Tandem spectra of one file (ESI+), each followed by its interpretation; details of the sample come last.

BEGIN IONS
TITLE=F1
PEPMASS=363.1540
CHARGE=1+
363.1552 100 precursor
70.0659 31 C4H8N+
148.1125 28 C10H14N+
86.0971 23 C5H12N+
268.1171 19
72.0816 15 C4H10N+
110.0717 15
345.1474 14 C18H21N2O5+ (loss of H2O)
144.1026 14 C7H14NO2+
345.1036 13
315.1347 13 C17H19N2O4+ (loss of CH4O2)
198.0935 11
156.0775 10
145.1060 10
259.1438 8
176.1077 8 C11H14NO+ (loss of C7H9NO5)
81.0341 7 C5H5O+
202.1081 7 C9H16NO4+ (loss of C9H7NO2)
319.2142 7
84.0814 7 C5H10N+
116.0710 7 C5H10NO2+
102.0557 6 C4H8NO2+
221.1288 6 C12H17N2O2+ (loss of C6H6O4)
246.1174 6
109.0290 6 C6H5O2+
120.0811 6 C8H10N+
111.0446 6 C6H7O2+
234.0772 5 C12H12NO4+ (loss of C6H11NO2)
188.0918 5 C8H14NO4+ (loss of C10H9NO2)
154.0871 5 C8H12NO2+
346.1323 5
303.1346 5 C16H19N2O4+ (loss of C2H4O2)
230.1405 5
231.1129 5 C13H15N2O2+ (loss of C5H8O4)
188.1281 5 C9H18NO3+ (loss of C9H5NO3)
301.1241 5
END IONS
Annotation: Ion formula probably C18H23N2O6+. RT 361 s.

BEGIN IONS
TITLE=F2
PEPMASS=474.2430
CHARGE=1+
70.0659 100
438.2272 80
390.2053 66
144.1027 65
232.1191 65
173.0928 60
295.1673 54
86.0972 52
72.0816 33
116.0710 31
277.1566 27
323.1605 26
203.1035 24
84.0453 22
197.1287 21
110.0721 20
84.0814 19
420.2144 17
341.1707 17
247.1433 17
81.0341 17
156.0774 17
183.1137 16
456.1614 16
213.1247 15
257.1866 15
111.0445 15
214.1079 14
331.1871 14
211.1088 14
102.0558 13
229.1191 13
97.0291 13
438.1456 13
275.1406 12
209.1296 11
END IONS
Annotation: Precursor loses 3 H2O to 420.2144. Fragments with one fitting formula: 173.0928 C7H13N2O3+, 156.0774 C6H10N3O2+, 144.1027 C7H14NO2+, 116.0710 C5H10NO2+, 111.0445 C6H7O2+, 110.0721 C5H8N3+, 102.0558 C4H8NO2+, 97.0291 C5H5O2+, 86.0972 C5H12N+, 84.0814 C5H10N+, 84.0453 C4H6NO+, 81.0341 C5H5O+, 72.0816 C4H10N+, 70.0659 C4H8N+. Commonly read as 110.0721 (histidine immonium), 86.0972 (leucine or isoleucine immonium), 84.0814 (lysine or pipecolate immonium), though other structures fit. RT 362 s.

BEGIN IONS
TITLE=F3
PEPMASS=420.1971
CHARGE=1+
144.1024 100 C7H14NO2+
86.0972 30 C5H12N+
70.0660 27 C4H8N+
259.1454 16 C15H19N2O2+ (loss of C2H11NO7)
123.0447 14 C7H7O2+
132.0661 14 C5H10NO3+
222.0747 13
110.0718 12 C5H8N3+
72.0817 11 C4H10N+
402.1635 11 C17H26N2O9+•
88.0400 10 C3H6NO2+
245.1501 10 C11H21N2O4+ (loss of C6H9NO5)
273.1458 10 C12H21N2O5+ (loss of C5H9NO4)
146.0816 10 C6H12NO3+
276.1723 10 C15H22N3O2+ (loss of C2H8O7)
84.0815 9 C5H10N+
116.0710 9 C5H10NO2+
174.1127 9 C8H16NO3+
132.1024 9 C6H14NO2+
231.0989 9 C9H15N2O5+ (loss of C8H15NO4)
228.1034 8 C14H14NO2+ (loss of C3H16N2O7)
208.0822 8 C7H14NO6+
354.1827 7
213.0882 7 C9H13N2O4+
129.1030 7 C6H13N2O+
102.0555 6 C4H8NO2+
177.0559 6 C10H9O3+
398.1176 6
356.1701 6
111.0446 6 C6H7O2+
127.0393 6 C6H7O3+
121.0289 6 C7H5O2+
85.0292 6 C4H5O2+
384.1945 6
81.0342 5 C5H5O+
286.1559 5 C16H20N3O2+ (loss of CH10O7)
END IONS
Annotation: Ion formula probably C17H30N3O9+. Another ion of the same compound would help confirm this. RT 362 s.

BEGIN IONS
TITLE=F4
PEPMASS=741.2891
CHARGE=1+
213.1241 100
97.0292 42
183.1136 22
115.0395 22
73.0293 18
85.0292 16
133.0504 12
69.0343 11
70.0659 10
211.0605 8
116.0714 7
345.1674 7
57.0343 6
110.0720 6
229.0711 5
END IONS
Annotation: Fragments with one fitting formula: 133.0504 C5H9O4+, 116.0714 C5H10NO2+, 115.0395 C5H7O3+, 110.0720 C5H8N3+, 97.0292 C5H5O2+, 85.0292 C4H5O2+, 73.0293 C3H5O2+, 70.0659 C4H8N+, 69.0343 C4H5O+, 57.0343 C3H5O+. RT 363 s.

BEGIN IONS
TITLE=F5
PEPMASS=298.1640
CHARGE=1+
252.1600 100 C14H22NO3+ (loss of CH2O2)
116.0712 26 C5H10NO2+ (loss of C10H14O3)
298.1670 21 precursor
86.0972 15 C5H12N+
70.0659 12 C4H8N+
209.1657 9
155.0815 6
280.1196 5
128.1075 5 C7H14NO+ (loss of C8H10O4)
229.1190 4
253.1629 4
251.1508 4
252.1287 4
END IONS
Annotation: C15H24NO5+; most likely C15H23NO5 as [M+H]+. No structure assigned. RT 363 s.

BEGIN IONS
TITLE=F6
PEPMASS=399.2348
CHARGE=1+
311.0747 100
399.2365 78 precursor
315.1352 35
158.0930 34 C6H12N3O2+
175.1197 23 C6H15N4O2+
70.0659 22 C4H8N+
116.0712 19 C5H10NO2+
200.0921 17 C9H14NO4+ (loss of C8H17N5O)
197.1291 14 C10H17N2O2+
154.0865 12 C8H12NO2+
148.1124 11 C10H14N+
363.1565 9
312.0800 9
156.0776 8 C6H10N3O2+
86.0972 8 C5H12N+
120.0814 7 C8H10N+
110.0721 7 C5H8N3+
381.1718 7
72.0815 6 C4H10N+
168.0652 6
213.1235 6 C10H17N2O3+ (loss of C7H14N4O2)
149.0210 6
345.1492 6
102.0556 5 C4H8NO2+
237.1217 5
198.0930 5 C13H12NO+
225.1247 4 C11H17N2O3+ (loss of C6H14N4O2)
END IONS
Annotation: Ion formula probably C17H31N6O5+. RT 363 s.

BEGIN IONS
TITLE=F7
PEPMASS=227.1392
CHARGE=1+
181.0976 100 C9H13N2O2+ (loss of C2H6O)
133.0322 61
163.0871 60 C9H11N2O+ (loss of C2H8O2)
116.0711 48 C5H10NO2+ (loss of C6H9NO)
123.0922 41 C7H11N2+ (loss of C4H8O3)
151.0870 26 C8H11N2O+ (loss of C3H8O2)
209.0927 25
70.0659 23 C4H8N+ (loss of C7H11NO3)
84.0451 22 C4H6NO+ (loss of C7H13NO2)
86.0972 21 C5H12N+ (loss of C6H7NO3)
135.0921 15 C8H11N2+ (loss of C3H8O3)
165.1028 15 C9H13N2O+ (loss of C2H6O2)
149.0714 15 C8H9N2O+ (loss of C3H10O2)
191.0819 9
147.0922 9 C9H11N2+ (loss of C2H8O3)
167.0822 8 C8H11N2O2+ (loss of C3H8O)
227.1383 7 precursor
210.1139 6 C11H16NO3+ (loss of NH3)
182.1009 4
END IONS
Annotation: C11H19N2O3+; most likely C11H18N2O3 as [M+H]+. No structure assigned. RT 364 s.

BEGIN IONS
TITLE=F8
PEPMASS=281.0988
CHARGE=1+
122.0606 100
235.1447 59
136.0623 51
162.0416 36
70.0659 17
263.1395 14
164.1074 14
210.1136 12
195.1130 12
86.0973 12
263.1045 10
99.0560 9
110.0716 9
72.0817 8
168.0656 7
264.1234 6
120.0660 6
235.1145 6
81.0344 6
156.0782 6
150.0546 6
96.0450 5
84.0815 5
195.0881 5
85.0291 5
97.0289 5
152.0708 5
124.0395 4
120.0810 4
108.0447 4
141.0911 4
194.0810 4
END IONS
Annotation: Fragments with one fitting formula: 162.0416 C6H4N5O+, 136.0623 C5H6N5+, 120.0660 C4H10NO3+, 110.0716 C5H8N3+, 99.0560 C4H7N2O+, 81.0344 C5H5O+, 72.0817 C4H10N+, 70.0659 C4H8N+. Commonly read as 136.0623 (protonated adenine), 70.0659 (proline immonium), though other structures fit. RT 366 s.

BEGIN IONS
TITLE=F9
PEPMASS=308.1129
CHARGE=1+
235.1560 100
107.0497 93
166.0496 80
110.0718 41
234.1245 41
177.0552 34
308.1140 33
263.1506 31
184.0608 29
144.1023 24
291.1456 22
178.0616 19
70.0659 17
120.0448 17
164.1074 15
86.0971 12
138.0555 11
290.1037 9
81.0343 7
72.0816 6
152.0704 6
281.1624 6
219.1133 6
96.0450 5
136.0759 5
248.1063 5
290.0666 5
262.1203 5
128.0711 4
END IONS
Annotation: Ion formula probably C15H18NO6+. RT 368 s.

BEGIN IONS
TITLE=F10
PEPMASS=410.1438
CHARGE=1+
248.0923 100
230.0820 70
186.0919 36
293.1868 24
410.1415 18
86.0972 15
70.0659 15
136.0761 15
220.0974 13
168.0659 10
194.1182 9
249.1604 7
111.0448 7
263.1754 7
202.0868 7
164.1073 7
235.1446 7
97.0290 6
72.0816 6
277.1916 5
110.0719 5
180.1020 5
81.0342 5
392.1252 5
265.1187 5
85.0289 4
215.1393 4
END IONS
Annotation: Precursor loses C6H10O5 to 248.0923, C6H12O6 to 230.0820. Fragments with one fitting formula: 168.0659 C8H10NO3+, 164.1073 C10H14NO+, 136.0761 C8H10NO+, 111.0448 C6H7O2+, 110.0719 C5H8N3+, 97.0290 C5H5O2+, 86.0972 C5H12N+, 72.0816 C4H10N+, 70.0659 C4H8N+. Commonly read as 86.0972 (leucine or isoleucine immonium), 70.0659 (proline immonium), though other structures fit. RT 369 s.

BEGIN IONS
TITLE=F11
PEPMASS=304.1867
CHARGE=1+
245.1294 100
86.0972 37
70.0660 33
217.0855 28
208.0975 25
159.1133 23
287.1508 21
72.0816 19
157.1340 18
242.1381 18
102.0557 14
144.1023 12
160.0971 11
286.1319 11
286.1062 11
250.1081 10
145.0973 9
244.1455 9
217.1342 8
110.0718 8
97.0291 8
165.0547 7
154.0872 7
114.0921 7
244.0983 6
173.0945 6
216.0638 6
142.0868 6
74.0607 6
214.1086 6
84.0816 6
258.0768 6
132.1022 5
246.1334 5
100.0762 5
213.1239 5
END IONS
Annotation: Fragments with one fitting formula: 159.1133 C7H15N2O2+, 157.1340 C8H17N2O+, 154.0872 C8H12NO2+, 145.0973 C6H13N2O2+, 144.1023 C7H14NO2+, 142.0868 C7H12NO2+, 132.1022 C6H14NO2+, 114.0921 C6H12NO+, 110.0718 C5H8N3+, 102.0557 C4H8NO2+, 100.0762 C5H10NO+, 97.0291 C5H5O2+, 86.0972 C5H12N+, 84.0816 C5H10N+, 74.0607 C3H8NO+, 72.0816 C4H10N+, 70.0660 C4H8N+. Commonly read as 86.0972 (leucine or isoleucine immonium), 70.0660 (proline immonium), though other structures fit. RT 369 s.

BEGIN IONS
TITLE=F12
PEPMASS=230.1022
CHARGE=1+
184.1165 100
86.0971 79 C5H12N+ (loss of C5H4O5)
116.0711 71 C5H10NO2+ (loss of C5H6O3)
117.0746 57
87.1004 41
72.0815 41 C4H10N+ (loss of C6H6O5)
81.0342 38 C5H5O+ (loss of C5H11NO4)
212.1110 29
73.0849 21
70.0659 15 C4H8N+ (loss of C6H8O5)
183.1134 14
84.0451 12 C4H6NO+ (loss of C6H10O4)
169.0498 11 C8H9O4+ (loss of C2H7NO)
88.0401 8 C3H6NO2+ (loss of C7H10O3)
194.0812 8 C10H12NO3+ (loss of 2 H2O)
98.0606 7 C5H8NO+ (loss of C5H8O4)
96.0450 7 C5H6NO+ (loss of C5H10O4)
156.1221 7
98.0971 6 C6H12N+ (loss of C4H4O5)
86.0607 6 C4H8NO+ (loss of C6H8O4)
85.0484 6
130.0503 5 C5H8NO3+ (loss of C5H8O2)
212.1295 5
212.0914 5
69.0707 5 C5H9+ (loss of C5H7NO5)
230.1017 5 precursor
166.0869 5 C9H12NO2+ (loss of CH2O2 + H2O)
144.0660 4 C6H10NO3+ (loss of C4H6O2)
139.0954 4
110.0720 4
97.0290 4 C5H5O2+ (loss of C5H11NO3)
99.0447 4 C5H7O2+ (loss of C5H9NO3)
END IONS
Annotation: Ion formula probably C10H16NO5+. RT 371 s.

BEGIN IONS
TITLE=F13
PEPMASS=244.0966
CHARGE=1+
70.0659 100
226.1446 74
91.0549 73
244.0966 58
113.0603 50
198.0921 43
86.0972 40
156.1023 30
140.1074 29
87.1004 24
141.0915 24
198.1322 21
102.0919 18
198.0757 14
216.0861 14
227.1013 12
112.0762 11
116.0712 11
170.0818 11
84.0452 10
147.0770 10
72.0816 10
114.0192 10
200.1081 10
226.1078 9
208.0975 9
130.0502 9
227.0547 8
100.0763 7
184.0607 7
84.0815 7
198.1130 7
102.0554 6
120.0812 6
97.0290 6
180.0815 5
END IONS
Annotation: Ion formula probably C14H14NO3+. RT 371 s.

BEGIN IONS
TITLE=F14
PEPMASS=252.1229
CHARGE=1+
252.1243 100 precursor
234.1135 34 C13H16NO3+ (loss of H2O)
70.0659 30 C4H8N+ (loss of C9H10O4)
234.0768 16
110.0717 14
206.0818 13 C11H12NO3+ (loss of C2H6O)
206.1167 11
156.0774 11
86.0971 10 C5H12N+ (loss of C8H6O4)
123.0921 10
130.0868 9 C6H12NO2+ (loss of C7H6O2)
72.0815 8 C4H10N+ (loss of C9H8O4)
234.1593 8
164.1194 7 C11H16O+•
165.1030 7
235.1171 7
216.1508 6
193.0976 5
224.0928 5 C11H14NO4+ (loss of C2H4)
116.0708 5 C5H10NO2+ (loss of C8H8O2)
178.0857 5
138.0552 4 C7H8NO2+ (loss of C6H10O2)
108.0449 4 C6H6NO+ (loss of C7H12O3)
165.0797 4 C9H11NO2+•
207.1116 4
84.0818 4 C5H10N+ (loss of C8H8O4)
84.0453 4 C4H6NO+ (loss of C9H12O3)
147.0920 4
166.0870 3 C9H12NO2+ (loss of C4H6O2)
88.0764 3 C4H10NO+ (loss of C9H8O3)
192.1017 3
74.0609 3 C3H8NO+ (loss of C10H10O3)
177.1393 3
164.0706 3 C9H10NO2+ (loss of C4H8O2)
81.0343 3 C5H5O+ (loss of C8H13NO3)
192.0661 3 C10H10NO3+ (loss of C3H8O)
END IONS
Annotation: C13H18NO4+; most likely C13H17NO4 as [M+H]+. No structure assigned. RT 373 s.

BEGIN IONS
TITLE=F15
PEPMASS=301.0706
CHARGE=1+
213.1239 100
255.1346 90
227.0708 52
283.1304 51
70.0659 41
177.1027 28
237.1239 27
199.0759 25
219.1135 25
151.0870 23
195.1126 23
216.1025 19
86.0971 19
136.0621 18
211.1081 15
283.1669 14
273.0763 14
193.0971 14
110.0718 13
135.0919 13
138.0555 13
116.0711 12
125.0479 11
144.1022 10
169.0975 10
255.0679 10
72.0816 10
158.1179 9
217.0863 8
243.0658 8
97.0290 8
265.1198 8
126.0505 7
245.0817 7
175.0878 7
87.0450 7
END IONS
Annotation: Precursor loses CO to 273.0763, C2H2O3 to 227.0708. Fragments with one fitting formula: 151.0870 C8H11N2O+, 144.1022 C7H14NO2+, 138.0555 C7H8NO2+, 136.0621 C5H6N5+, 135.0919 C8H11N2+, 116.0711 C5H10NO2+, 110.0718 C5H8N3+, 97.0290 C5H5O2+, 87.0450 C4H7O2+, 86.0971 C5H12N+, 72.0816 C4H10N+, 70.0659 C4H8N+. Commonly read as 136.0621 (protonated adenine), 86.0971 (leucine or isoleucine immonium), 70.0659 (proline immonium), though other structures fit. RT 374 s.

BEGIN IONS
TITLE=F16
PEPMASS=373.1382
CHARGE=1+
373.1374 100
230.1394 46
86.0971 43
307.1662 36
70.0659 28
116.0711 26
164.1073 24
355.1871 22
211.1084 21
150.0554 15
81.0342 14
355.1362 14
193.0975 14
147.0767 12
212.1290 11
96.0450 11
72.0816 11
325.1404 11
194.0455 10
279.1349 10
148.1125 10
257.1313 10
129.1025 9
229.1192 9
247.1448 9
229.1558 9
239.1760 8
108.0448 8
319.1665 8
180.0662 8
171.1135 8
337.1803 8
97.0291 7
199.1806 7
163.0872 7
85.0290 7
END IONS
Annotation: Fragments with one fitting formula: 171.1135 C8H15N2O2+, 148.1125 C10H14N+, 147.0767 C5H11N2O3+, 129.1025 C6H13N2O+, 116.0711 C5H10NO2+, 108.0448 C6H6NO+, 97.0291 C5H5O2+, 96.0450 C5H6NO+, 86.0971 C5H12N+, 85.0290 C4H5O2+, 81.0342 C5H5O+, 72.0816 C4H10N+, 70.0659 C4H8N+. Commonly read as 86.0971 (leucine or isoleucine immonium), 70.0659 (proline immonium), though other structures fit. RT 375 s.

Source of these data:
Source given for the study: cereal vinegar sediment (food)
Instrument: Q Exactive HF-X
Run details: material: cereal vinegar sediment; extract: 80% methanol; method: positive mode, HSS T3, Q Exactive HF-X
Study: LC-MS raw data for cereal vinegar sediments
Keywords: cereal vinegar sediment, LC-MS
